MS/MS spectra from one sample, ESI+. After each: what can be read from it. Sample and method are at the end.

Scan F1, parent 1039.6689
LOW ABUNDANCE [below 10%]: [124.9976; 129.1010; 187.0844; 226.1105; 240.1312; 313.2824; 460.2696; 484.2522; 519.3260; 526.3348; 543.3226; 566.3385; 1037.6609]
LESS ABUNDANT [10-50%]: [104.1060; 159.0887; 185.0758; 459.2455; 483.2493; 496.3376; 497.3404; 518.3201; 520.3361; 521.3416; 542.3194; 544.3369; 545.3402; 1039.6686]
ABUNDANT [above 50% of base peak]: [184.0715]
Tentatively the lipid LPC 18:2 (C26H50NO7P, [2M+H]+). Another ion of the same compound would help confirm this. tR 8.6 min.
Peak assignments: 1039.6686 C52H101N2O14P2+ (precursor); 313.2824 C18H37N2O2+; 184.0715 C5H15NO4P+; 104.1060 C5H14NO+

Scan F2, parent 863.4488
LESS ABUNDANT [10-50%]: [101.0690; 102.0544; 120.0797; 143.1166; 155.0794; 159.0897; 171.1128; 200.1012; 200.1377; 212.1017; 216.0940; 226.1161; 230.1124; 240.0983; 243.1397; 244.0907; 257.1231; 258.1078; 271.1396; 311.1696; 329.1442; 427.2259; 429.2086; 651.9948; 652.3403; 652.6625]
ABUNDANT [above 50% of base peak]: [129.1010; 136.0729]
Fragments with one fitting formula: 102.0544 C4H8NO2+, 101.0690 C4H9N2O+. Formula: undetermined. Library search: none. tR 7.6 min.

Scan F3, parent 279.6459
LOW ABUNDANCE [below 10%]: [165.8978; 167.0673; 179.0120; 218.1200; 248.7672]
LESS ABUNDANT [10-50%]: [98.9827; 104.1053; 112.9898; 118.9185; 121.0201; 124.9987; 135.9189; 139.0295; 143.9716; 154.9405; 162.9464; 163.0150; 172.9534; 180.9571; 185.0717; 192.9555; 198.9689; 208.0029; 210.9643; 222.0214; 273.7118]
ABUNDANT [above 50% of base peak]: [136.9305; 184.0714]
Formula: undetermined. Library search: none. tR 8.5 min.

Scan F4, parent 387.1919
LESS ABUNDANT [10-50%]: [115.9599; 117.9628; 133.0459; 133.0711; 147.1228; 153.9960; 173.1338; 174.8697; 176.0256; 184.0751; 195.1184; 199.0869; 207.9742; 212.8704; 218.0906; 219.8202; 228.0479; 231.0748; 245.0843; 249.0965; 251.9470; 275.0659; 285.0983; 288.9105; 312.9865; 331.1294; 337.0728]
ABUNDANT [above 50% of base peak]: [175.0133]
C21H27N2O5+; most likely C21H26N2O5 as [M+H]+. No structure assigned. This scan alone may not settle the call. tR 7.7 min.
Peak assignments: 331.1294 C17H19N2O5+ (loss of C4H8); 285.0983 C19H13N2O+ (loss of C2H14O4); 275.0659 C13H11N2O5+ (loss of C8H16); 231.0748 C12H11N2O3+ (loss of C9H16O2); 199.0869 C12H11N2O+ (loss of C9H16O4); 184.0751 C12H10NO+

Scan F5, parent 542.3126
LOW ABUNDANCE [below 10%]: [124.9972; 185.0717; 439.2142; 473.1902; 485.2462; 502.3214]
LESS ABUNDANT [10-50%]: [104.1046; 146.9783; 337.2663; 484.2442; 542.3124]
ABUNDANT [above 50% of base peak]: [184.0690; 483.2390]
Composition C26H50NNaO7P+; not identified further. tR 8.5 min.

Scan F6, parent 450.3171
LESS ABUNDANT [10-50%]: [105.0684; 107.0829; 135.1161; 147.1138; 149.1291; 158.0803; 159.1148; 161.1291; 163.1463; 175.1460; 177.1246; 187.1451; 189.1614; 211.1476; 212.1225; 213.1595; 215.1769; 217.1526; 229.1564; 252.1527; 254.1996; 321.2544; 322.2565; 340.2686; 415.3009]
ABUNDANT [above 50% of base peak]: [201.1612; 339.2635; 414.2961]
Tentatively Glycoursodeoxycholic acid, CC(CCC(=O)NCC(=O)O)C1CCC2C3C(O)CC4CC(O)CCC4(C)C3CCC12C (C26H43NO5, [M+H]+). Class: Steroids and steroid derivatives. tR 7.1 min.
Candidates for C26H43NO5 [M+H]+, with the chance of each: Glycoursodeoxycholic acid, CC(CCC(=O)NCC(=O)O)C1CCC2C3C(O)CC4CC(O)CCC4(C)C3CCC12C: 0.68; glycodeoxycholic acid, CC(CCC(=O)NCC(=O)O)C1CCC2C3CCC4CC(O)CCC4(C)C3CC(O)C12C: 0.03; something else: 0.29
Peak assignments: 414.2961 C26H40NO3+ (loss of 2 H2O); 339.2635 C24H35O+ (loss of C2H9NO4); 321.2544 C24H33+ (loss of C2H11NO5); 229.1564 C16H21O+; 215.1769 C16H23+; 211.1476 C16H19+; 201.1612 C15H21+; 189.1614 C14H21+; 187.1451 C14H19+; 177.1246 C12H17O+; 175.1460 C13H19+; 163.1463 C12H19+; 159.1148 C12H15+; 158.0803 C7H12NO3+; 135.1161 C10H15+; 105.0684 C8H9+

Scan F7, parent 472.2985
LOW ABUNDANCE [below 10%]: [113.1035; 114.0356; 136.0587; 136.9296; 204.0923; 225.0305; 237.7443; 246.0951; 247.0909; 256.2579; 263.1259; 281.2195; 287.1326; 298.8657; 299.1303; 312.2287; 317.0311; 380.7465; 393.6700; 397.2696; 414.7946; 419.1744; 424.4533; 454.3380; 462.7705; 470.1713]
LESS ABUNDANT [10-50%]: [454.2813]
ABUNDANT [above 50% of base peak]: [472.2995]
Composition C26H43NNaO5+; not identified further. This scan alone may not settle the call. tR 7.1 min.

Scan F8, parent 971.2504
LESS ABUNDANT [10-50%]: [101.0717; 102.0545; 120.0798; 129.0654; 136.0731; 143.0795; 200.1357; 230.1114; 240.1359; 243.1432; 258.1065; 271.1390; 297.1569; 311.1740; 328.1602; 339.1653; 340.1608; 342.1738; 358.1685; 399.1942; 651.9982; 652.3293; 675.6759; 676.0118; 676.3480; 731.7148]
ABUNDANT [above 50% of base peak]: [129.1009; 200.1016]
Fragments with one fitting formula: 102.0545 C4H8NO2+, 101.0717 C4H9N2O+. Formula: undetermined. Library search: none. tR 7.6 min.

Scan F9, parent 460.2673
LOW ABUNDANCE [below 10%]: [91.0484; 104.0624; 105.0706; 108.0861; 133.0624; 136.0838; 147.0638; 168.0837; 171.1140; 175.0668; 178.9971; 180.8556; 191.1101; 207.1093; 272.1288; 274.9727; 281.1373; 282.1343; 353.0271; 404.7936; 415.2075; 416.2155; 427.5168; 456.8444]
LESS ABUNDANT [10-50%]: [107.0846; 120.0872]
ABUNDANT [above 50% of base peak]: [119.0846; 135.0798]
Composition C26H38NO6+; not identified further. This scan alone may not settle the call. tR 7.8 min.
Peak assignments: 415.2075 C24H31O6+ (loss of C2H7N); 282.1343 C14H20NO5+ (loss of C12H18O); 281.1373 C15H21O5+ (loss of C11H17NO); 147.0638 C6H11O4+; 135.0798 C9H11O+; 133.0624 C9H9O+; 119.0846 C9H11+; 107.0846 C8H11+

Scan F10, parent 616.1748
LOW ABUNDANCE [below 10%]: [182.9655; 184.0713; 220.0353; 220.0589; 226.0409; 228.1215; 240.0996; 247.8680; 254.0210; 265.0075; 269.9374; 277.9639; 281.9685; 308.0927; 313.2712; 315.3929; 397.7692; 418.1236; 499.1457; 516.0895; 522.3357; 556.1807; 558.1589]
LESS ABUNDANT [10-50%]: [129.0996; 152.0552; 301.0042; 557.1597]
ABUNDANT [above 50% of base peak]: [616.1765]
Formula: undetermined. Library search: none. tR 8.4 min.

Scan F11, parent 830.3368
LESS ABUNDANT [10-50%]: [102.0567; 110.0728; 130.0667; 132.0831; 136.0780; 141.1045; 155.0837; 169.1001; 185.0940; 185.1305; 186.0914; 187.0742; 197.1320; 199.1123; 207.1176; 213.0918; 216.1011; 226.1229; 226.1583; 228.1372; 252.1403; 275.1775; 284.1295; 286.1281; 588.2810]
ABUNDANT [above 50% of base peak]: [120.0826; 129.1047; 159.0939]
Formula: undetermined. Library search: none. tR 7.0 min.

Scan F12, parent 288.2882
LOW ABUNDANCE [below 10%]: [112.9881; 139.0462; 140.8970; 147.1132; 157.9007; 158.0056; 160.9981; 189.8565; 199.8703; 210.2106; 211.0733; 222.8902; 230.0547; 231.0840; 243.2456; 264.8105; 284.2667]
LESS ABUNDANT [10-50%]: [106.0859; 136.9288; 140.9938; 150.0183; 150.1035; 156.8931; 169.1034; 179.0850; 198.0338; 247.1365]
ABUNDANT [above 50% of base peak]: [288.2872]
Ion formula probably C17H38NO2+. tR 7.1 min.

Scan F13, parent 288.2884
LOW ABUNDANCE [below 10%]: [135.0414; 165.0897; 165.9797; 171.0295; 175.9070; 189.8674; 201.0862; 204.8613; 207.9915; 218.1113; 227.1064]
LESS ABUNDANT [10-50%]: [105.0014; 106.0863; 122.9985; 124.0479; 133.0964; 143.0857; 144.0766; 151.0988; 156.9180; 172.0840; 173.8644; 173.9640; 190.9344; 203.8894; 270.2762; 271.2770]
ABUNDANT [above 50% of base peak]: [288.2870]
Ion formula probably C17H38NO2+. tR 7.5 min.

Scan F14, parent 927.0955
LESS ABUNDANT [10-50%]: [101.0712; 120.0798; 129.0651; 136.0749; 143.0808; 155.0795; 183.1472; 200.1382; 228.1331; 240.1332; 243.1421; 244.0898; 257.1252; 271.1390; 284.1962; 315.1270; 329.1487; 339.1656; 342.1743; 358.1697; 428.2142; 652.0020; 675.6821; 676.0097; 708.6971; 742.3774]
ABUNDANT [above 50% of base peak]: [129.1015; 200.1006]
Fragments with one fitting formula: 101.0712 C4H9N2O+. Formula: undetermined. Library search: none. tR 7.4 min.

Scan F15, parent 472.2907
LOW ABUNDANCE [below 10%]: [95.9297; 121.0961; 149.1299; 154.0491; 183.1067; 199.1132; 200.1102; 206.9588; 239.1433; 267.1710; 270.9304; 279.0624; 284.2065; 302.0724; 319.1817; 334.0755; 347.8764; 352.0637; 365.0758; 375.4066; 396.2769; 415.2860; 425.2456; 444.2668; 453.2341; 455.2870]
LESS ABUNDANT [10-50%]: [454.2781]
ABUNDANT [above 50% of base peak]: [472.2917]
Losses from the precursor: H2O to 454.2781. Formula: undetermined. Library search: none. tR 7.0 min.

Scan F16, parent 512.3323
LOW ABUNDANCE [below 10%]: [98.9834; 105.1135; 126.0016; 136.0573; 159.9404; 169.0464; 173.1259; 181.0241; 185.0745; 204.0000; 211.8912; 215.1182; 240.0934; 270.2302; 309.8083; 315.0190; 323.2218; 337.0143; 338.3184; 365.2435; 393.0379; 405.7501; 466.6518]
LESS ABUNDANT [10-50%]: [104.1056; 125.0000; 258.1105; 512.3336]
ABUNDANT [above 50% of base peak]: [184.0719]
Ion formula probably C24H51NO8P+. tR 8.1 min.
Peak assignments: 512.3336 C24H51NO8P+ (precursor); 365.2435 C18H38O5P+ (loss of C6H13NO3); 184.0719 C5H15NO4P+; 181.0241 C5H10O5P+; 125.0000 C2H6O4P+; 104.1056 C5H14NO+; 98.9834 H4O4P+

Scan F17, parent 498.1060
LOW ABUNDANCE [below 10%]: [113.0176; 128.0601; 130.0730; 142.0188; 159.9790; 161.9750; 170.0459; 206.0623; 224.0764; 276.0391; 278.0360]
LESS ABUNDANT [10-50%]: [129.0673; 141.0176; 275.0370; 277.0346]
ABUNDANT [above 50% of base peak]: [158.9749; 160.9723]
Ion formula probably C23H26Cl2NO7+. tR 7.5 min.
Peak assignments: 275.0370 C16H13Cl2+; 224.0764 C7H14NO7+; 206.0623 C7H12NO6+; 160.9723 C4HO7+; 158.9749 C7H5Cl2+; 141.0176 C6H5O4+; 129.0673 C10H9+

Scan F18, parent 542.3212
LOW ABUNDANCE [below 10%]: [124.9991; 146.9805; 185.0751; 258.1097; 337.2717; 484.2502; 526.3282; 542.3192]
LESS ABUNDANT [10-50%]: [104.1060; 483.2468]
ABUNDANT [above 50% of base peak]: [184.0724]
Ion formula probably C26H50NNaO7P+. Class: Glycerophospholipids. tR 8.5 min.
Peak assignments: 542.3192 C26H50NNaO7P+ (precursor); 483.2468 C23H41NaO7P+ (loss of C3H9N); 146.9805 C2H5NaO4P+; 104.1060 C5H14NO+

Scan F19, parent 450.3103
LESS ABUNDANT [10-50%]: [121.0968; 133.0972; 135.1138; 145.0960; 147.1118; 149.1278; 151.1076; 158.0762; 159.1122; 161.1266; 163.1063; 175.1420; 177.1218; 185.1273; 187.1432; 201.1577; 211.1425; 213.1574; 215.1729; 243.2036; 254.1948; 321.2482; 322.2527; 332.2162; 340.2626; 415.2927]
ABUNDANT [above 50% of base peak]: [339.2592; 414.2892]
Ion formula probably C33H40N+. May be an in-source fragment. Much of the strong signal is not assigned to this ion. tR 7.0 min.

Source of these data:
Sample origin: Homo sapiens
Acquired on: maXis
This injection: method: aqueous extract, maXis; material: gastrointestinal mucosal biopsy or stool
Project: Human dataset
Accession: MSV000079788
